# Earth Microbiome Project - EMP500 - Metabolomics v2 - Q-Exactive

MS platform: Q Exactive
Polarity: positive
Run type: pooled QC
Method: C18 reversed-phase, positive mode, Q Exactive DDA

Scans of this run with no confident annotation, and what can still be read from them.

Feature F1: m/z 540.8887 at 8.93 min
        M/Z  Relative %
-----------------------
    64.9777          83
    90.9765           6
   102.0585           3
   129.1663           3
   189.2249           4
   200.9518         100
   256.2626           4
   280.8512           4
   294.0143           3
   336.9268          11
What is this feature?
Reads as inorganic or metal-containing ion.

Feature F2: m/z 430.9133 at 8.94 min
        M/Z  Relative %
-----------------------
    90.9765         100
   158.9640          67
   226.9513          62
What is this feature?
Reads as salt cluster ion (C6H6O12Na7+).

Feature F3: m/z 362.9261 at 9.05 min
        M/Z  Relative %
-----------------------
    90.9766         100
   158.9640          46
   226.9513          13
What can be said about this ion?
Reads as salt cluster ion (C5H5O10Na6+).

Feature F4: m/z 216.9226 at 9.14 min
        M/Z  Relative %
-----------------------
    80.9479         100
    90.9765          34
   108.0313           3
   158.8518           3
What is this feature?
Reads as inorganic or metal-containing ion.

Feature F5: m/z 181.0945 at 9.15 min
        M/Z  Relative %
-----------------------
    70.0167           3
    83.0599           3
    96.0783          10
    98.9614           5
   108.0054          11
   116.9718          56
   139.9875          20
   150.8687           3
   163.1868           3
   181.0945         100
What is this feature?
Best ion formula, uncertain: C7H14N2NaO2+.

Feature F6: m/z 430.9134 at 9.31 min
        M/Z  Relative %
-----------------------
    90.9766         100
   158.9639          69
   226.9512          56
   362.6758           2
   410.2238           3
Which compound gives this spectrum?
Reads as salt cluster ion (C6H6O12Na7+).

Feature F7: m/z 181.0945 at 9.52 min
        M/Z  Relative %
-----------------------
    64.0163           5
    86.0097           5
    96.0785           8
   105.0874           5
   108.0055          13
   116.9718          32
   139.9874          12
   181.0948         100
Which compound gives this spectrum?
The ion is C7H14N2NaO2+. A better scan would help confirm this.

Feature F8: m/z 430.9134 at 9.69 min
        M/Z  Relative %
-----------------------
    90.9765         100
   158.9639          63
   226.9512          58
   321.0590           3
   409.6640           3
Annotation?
Reads as salt cluster ion (C6H6O12Na7+).

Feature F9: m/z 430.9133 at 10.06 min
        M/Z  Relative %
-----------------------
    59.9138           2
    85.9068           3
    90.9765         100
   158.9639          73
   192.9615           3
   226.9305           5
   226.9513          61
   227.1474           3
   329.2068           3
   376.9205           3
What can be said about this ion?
Reads as salt cluster ion (C6H6O12Na7+).

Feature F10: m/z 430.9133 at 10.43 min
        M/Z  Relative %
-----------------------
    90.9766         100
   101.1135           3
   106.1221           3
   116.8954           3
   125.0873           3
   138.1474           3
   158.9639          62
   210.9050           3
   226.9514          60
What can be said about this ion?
Reads as salt cluster ion (C6H6O12Na7+).

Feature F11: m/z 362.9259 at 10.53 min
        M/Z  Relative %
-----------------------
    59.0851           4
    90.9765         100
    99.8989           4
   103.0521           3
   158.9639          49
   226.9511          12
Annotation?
Reads as salt cluster ion (C5H5O10Na6+).

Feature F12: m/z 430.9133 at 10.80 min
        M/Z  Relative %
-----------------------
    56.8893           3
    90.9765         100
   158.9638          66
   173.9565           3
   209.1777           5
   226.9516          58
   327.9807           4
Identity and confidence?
Reads as salt cluster ion (C6H6O12Na7+).

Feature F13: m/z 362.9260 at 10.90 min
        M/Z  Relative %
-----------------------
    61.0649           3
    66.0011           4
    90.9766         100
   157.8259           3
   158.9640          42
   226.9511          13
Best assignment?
Reads as salt cluster ion (C5H5O10Na6+).

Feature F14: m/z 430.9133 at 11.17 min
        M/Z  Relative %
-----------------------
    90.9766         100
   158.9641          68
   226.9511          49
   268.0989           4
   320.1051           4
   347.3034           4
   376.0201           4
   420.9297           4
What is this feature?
Reads as salt cluster ion (C6H6O12Na7+).

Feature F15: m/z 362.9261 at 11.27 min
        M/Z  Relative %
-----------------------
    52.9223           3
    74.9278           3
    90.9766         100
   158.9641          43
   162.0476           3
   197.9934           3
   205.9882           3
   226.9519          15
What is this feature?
Reads as salt cluster ion (C5H5O10Na6+).

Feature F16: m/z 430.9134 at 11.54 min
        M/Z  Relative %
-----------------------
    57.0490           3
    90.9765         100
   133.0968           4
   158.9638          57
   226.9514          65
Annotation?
Reads as salt cluster ion (C6H6O12Na7+).

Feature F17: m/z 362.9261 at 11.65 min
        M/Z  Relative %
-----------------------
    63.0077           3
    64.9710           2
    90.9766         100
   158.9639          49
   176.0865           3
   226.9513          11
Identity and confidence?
Reads as salt cluster ion (C5H5O10Na6+).

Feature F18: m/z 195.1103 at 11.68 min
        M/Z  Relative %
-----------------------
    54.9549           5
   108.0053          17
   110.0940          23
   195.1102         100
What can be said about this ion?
Ion C8H16N2NaO2+, likely [M+Na]+ of C8H16N2O2; structure open.
Peaks: 195.1102: C8H16N2NaO2+ (precursor); 110.0940: C5H13NNa+; 108.0053: C3H3NNaO2+

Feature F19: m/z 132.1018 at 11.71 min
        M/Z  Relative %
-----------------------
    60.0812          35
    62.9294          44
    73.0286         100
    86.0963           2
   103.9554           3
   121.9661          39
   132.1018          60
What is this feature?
Ion C6H14NO2+, likely [M]+ of C6H14NO2; structure open.
Possible structures (probability): 2-formyloxyethyl(trimethyl)azanium, C[N+](C)(C)CCOC=O as [M]+ (44%); Beta-alanine betaine, C[N+](C)(C)CCC(=O)[O-] as [M+H]+ (11%); other (45%)
Peaks: 132.1018: C6H14NO2+ (precursor); 73.0286: C3H5O2+; 60.0812: C3H10N+

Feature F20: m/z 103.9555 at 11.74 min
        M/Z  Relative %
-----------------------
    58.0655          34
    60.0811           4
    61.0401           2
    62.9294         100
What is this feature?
Reads as inorganic or metal-containing ion. A better scan would help confirm this.

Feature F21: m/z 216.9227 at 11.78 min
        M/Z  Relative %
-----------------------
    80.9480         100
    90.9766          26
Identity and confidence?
Reads as salt cluster ion (C2H2O4ClNa4+).

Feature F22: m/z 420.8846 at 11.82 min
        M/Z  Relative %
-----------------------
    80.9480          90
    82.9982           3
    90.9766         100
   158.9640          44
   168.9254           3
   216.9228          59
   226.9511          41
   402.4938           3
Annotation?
Reads as inorganic or metal-containing ion.

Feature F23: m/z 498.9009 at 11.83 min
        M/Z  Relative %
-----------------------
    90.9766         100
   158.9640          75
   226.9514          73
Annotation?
Reads as salt cluster ion (C7H3O10F6Na6+).

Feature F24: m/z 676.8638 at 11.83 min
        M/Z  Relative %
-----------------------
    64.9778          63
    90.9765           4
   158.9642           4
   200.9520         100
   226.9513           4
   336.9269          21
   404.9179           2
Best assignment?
Reads as inorganic or metal-containing ion.

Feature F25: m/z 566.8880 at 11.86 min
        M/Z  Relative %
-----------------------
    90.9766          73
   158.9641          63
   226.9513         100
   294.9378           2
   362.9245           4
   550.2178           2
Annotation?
Reads as inorganic or metal-containing ion.

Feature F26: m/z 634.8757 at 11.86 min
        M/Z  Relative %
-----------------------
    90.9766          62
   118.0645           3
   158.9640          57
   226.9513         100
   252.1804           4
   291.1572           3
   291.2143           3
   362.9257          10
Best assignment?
Reads as inorganic or metal-containing ion.

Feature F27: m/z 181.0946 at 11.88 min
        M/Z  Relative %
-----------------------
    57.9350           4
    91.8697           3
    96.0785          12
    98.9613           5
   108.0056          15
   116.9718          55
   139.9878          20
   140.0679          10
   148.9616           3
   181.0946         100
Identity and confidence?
Best ion formula, uncertain: C7H14N2NaO2+.

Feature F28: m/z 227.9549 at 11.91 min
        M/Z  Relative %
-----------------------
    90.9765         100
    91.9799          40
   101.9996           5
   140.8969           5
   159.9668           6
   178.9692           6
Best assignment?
Reads as inorganic or metal-containing ion.

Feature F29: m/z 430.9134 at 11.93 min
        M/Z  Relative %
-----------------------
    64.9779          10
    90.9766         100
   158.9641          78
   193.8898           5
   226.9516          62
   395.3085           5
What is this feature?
Reads as salt cluster ion (C6H6O12Na7+).

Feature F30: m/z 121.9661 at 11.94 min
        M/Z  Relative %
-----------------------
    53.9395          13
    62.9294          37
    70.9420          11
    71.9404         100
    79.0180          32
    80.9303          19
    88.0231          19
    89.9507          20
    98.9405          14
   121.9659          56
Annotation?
Reads as inorganic or metal-containing ion.
